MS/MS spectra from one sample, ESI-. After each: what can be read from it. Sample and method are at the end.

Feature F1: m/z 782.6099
(593.1785, 1.000)
(696.1077, 0.960)
(375.2835, 0.905) = C22H40NaO3-
(675.5226, 0.896)
(196.0120, 0.858)
(295.2242, 0.751)
(112.9849, 0.626) = C2H2NaO4-
(137.8716, 0.603)
(104.1282, 0.594)
(90.9120, 0.393)
What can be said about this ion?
Best ion formula, uncertain: C43H85NNaO9-. This ion alone may not settle the call. Estimated probability 0.83. The spectrum may be mixed. Elutes at 9.5 min. Energy setting: 35.

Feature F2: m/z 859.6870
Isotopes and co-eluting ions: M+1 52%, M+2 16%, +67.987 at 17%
(799.6664, 1.000) = C46H92N2O6P- (C2H4O2 lost)
(168.0422, 0.134) = C4H11NO4P-
(859.6825, 0.020) = C48H96N2O8P- (precursor)
Annotation?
Ion C48H96N2O8P-, likely [M+HCOO]- of C47H95N2O6P; structure open. Estimated probability 0.90. Elutes at 9.7 min. Energy setting: 35.

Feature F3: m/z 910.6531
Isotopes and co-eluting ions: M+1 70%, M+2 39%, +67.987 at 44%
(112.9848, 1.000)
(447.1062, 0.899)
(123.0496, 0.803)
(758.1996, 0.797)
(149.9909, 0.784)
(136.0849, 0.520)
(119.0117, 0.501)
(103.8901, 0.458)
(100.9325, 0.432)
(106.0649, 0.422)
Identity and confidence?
Best ion formula, uncertain: C51H93NO10P-. Some main peaks are unassigned, so the spectrum may be mixed. Elutes at 9.5 min. Energy setting: 35.

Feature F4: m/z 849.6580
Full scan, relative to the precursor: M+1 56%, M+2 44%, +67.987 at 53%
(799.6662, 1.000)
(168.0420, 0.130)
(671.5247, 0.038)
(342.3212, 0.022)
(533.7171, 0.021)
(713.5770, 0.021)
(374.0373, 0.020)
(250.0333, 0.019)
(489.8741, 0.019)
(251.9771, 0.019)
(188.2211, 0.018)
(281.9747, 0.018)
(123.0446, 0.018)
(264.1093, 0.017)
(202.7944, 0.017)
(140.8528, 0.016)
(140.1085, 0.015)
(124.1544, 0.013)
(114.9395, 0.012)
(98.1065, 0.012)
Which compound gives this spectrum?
Tentatively the lipid SM 42:1;O2 (C47H95N2O6P, [M+Cl]-). Estimated probability 0.55. Elutes at 9.7 min. Energy setting: 35.

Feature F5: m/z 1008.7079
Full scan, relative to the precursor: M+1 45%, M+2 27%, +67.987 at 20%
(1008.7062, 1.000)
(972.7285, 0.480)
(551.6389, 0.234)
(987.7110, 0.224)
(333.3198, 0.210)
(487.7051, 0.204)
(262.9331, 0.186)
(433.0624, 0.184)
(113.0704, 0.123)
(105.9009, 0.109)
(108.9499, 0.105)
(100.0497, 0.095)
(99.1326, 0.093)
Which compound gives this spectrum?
Mass differences fit HCl to 972.7285. Elutes at 9.5 min. Energy setting: 35.

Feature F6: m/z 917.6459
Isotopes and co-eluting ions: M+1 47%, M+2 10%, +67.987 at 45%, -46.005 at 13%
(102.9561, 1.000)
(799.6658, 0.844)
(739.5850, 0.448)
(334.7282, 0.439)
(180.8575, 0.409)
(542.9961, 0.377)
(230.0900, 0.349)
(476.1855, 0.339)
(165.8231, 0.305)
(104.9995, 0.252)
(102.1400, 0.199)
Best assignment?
Best ion formula, uncertain: C48H96ClN2NaO8P-. This ion alone may not settle the call. Estimated probability 0.53. Elutes at 9.7 min. Energy setting: 35.

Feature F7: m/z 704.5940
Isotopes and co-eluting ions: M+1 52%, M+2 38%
(668.6223, 1.000) = C41H82NO5- (HCl lost)
(704.5994, 0.538) = C41H83ClNO5- (precursor)
(658.6146, 0.203)
(323.3308, 0.081) = C22H43O-
(369.3380, 0.054) = C23H45O3-
(412.3798, 0.052) = C25H50NO3-
(594.8547, 0.044)
(341.3089, 0.043)
(153.9560, 0.041)
(640.6218, 0.040)
(504.5099, 0.039)
(86.0226, 0.034)
Which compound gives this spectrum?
Likely the lipid Cer 41:0;O4 (C41H83NO5, [M+Cl]-). Estimated probability 0.73. Elutes at 9.6 min. Energy setting: 35.

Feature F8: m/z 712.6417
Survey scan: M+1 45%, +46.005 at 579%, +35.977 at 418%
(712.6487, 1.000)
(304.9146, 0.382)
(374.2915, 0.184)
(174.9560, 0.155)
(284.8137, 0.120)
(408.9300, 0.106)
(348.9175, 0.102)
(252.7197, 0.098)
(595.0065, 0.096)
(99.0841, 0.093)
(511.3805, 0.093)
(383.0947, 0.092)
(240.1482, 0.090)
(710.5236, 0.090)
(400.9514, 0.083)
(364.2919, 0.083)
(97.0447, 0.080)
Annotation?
Best ion formula, uncertain: C43H86NO6-. This ion alone may not settle the call. Elutes at 9.7 min. Energy setting: 35.

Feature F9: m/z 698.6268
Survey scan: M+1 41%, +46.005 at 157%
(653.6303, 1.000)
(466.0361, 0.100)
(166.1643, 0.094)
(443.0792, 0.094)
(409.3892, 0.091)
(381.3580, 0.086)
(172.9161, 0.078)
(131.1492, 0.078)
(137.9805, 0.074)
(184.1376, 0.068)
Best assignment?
Ion C42H84NO6-, likely [M+HCOO]- of C41H83NO4; structure open. Class: Sphingolipids. This scan alone may not settle the call. Estimated probability 0.86. Elutes at 9.8 min. Energy setting: 35.

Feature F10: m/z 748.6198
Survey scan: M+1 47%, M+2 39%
(713.6458, 1.000)
(374.2888, 0.095) = C20H40NO5-
(388.3048, 0.077) = C21H42NO5-
(375.2921, 0.071)
(389.3080, 0.067)
(118.0500, 0.066) = C4H8NO3-
(130.0499, 0.051) = C5H8NO3-
(625.7123, 0.022)
(586.6184, 0.020)
(447.8353, 0.018)
(343.1756, 0.016)
(155.8713, 0.015)
(149.1137, 0.014)
(102.8665, 0.013)
(122.9709, 0.012)
(119.0536, 0.012)
(99.9972, 0.011)
What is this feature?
Best ion formula, uncertain: C43H87ClNO6-. This ion alone may not settle the call. Estimated probability 0.68. Elutes at 9.7 min. Energy setting: 35.

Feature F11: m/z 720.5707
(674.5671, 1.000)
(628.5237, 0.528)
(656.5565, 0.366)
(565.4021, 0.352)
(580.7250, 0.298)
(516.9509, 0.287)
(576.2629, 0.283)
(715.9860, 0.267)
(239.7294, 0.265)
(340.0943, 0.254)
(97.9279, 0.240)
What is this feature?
Mass differences fit CH2O2 to 674.5671, CH2O2 + H2O to 656.5565. Ranked ion formulas (unconfirmed): C43H79NO5P- (score 0.08, explains 52%). The spectrum may be mixed. Elutes at 9.7 min. Energy setting: 35.

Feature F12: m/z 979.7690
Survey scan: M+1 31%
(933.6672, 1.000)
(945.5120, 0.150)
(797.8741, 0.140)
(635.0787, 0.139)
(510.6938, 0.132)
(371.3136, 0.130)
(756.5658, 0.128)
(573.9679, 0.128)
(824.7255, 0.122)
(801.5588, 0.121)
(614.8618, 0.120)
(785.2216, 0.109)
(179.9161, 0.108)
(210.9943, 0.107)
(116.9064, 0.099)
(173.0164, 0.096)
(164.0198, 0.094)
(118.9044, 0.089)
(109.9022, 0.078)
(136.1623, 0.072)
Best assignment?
Best ion formula, uncertain: C65H101O6-. The selected precursor is its M+2 isotope peak. Elutes at 9.7 min. Energy setting: 35.

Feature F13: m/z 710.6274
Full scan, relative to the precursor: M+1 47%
(664.6270, 1.000) = C42H82NO4- (CH2O2 lost)
(408.3853, 0.123) = C26H50NO2-
(420.3859, 0.075) = C27H50NO2-
(634.6168, 0.065) = C41H80NO3- (C2H4O3 lost)
(392.3904, 0.064) = C26H50NO-
(267.2333, 0.064) = C17H31O2-
(406.3699, 0.055) = C26H48NO2-
(364.3589, 0.043) = C24H46NO-
(365.3431, 0.037)
(390.3741, 0.036)
(366.3754, 0.033)
(628.6049, 0.027)
(253.2169, 0.021)
(255.2327, 0.019)
(367.3585, 0.017)
(664.5600, 0.017)
(616.6041, 0.016)
(279.2317, 0.015)
(112.9855, 0.015)
(614.5911, 0.014)
(620.6568, 0.013)
(648.8544, 0.012)
What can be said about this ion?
Tentatively the lipid Cer 42:1;O3 (C42H83NO4, [M+HCOO]-). Estimated probability 0.55. Elutes at 9.5 min. Energy setting: 35.

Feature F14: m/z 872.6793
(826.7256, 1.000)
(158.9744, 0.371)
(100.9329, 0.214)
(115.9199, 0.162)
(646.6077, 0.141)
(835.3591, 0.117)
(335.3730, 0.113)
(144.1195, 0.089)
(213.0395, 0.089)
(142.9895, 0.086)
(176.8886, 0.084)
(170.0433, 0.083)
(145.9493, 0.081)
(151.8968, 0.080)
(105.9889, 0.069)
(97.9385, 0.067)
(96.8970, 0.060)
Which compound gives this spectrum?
Best ion formula, uncertain: C49H94NO11-. This scan alone may not settle the call. Some main peaks are unassigned, so the spectrum may be mixed. The spectrum may be mixed. Elutes at 9.7 min. Energy setting: 35.

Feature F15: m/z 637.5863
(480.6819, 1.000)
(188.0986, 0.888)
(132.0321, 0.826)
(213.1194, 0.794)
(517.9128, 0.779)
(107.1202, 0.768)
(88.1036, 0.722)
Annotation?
Best ion formula, uncertain: C39H77N2O4-. This scan alone may not settle the call. Some main peaks are unassigned, so the spectrum may be mixed. The spectrum may be mixed. Elutes at 9.6 min. Energy setting: 35.

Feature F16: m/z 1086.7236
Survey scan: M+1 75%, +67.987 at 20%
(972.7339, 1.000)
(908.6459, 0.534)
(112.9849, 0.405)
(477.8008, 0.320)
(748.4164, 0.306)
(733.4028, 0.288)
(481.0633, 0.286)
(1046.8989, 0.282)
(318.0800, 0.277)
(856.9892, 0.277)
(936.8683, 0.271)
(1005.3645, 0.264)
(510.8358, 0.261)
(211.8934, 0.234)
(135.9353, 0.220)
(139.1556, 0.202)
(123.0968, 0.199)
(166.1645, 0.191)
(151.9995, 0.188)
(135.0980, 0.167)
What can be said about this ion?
Best ion formula, uncertain: C56H105NNaO17-. This ion alone may not settle the call. Elutes at 9.5 min. Energy setting: 35.

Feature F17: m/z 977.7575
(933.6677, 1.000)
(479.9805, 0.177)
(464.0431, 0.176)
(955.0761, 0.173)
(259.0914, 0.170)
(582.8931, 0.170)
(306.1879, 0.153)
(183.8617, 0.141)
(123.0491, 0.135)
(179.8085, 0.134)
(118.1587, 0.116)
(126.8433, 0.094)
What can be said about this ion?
Best ion formula, uncertain: C65H101O6-. This scan alone may not settle the call. Some main peaks are unassigned, so the spectrum may be mixed. Elutes at 9.8 min. Energy setting: 35.

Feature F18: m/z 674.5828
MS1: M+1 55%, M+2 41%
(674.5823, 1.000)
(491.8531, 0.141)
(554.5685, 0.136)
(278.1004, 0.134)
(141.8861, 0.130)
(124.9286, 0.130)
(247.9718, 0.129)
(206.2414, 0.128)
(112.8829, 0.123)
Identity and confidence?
Reads as inorganic or metal-containing ion. Estimated probability 0.65. Elutes at 9.6 min. Energy setting: 35.

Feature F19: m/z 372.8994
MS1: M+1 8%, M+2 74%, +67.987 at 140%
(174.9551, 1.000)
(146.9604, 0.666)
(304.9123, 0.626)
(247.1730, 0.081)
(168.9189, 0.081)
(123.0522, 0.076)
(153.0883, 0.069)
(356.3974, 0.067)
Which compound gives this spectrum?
Reads as inorganic or metal-containing ion. Estimated probability 0.80. Elutes at 9.8 min. Energy setting: 35.

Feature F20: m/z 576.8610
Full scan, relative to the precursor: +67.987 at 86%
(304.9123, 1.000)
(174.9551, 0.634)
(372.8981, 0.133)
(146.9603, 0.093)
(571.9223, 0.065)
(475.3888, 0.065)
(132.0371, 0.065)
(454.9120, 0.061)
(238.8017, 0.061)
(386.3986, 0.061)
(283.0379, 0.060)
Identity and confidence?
Reads as inorganic or metal-containing ion. Estimated probability 0.80. Elutes at 9.5 min. Energy setting: 35.

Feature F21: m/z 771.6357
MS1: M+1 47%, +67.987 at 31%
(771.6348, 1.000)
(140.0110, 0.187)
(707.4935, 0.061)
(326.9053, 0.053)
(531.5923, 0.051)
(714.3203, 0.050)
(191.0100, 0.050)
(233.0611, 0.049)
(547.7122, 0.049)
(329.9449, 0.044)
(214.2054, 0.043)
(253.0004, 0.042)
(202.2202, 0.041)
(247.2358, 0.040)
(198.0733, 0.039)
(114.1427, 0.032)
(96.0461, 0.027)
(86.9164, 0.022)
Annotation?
Best ion formula, uncertain: C44H88N2O6P-. This scan alone may not settle the call. Elutes at 9.7 min. Energy setting: 35.

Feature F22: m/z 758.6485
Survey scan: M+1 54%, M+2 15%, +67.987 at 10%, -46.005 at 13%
(712.6420, 1.000) = C43H86NO6- (CH2O2 lost)
(374.2885, 0.156) = C20H40NO5-
(388.3043, 0.127) = C21H42NO5-
(118.0500, 0.072) = C4H8NO3-
(130.0499, 0.062) = C5H8NO3-
(402.3196, 0.033)
(267.2311, 0.032)
(281.2466, 0.020)
(308.2575, 0.015)
(100.0396, 0.015)
(269.2471, 0.015)
(255.2310, 0.013)
(356.2784, 0.012)
(322.2730, 0.010)
Which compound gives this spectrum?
Best ion formula, uncertain: C44H88NO8-. Class: Sphingolipids. Estimated probability 0.78. Elutes at 9.7 min. Energy setting: 35.

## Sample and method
Source: Homo sapiens
Mass spectrometer: Obitrap ID-X Tribrid
Clinical group: deceased body donor
Method: HILIC, negative ESI, metabolomics
Time: 834 days post-mortem
Material: tibial bone
Decomposition stage: Skeletonised
Data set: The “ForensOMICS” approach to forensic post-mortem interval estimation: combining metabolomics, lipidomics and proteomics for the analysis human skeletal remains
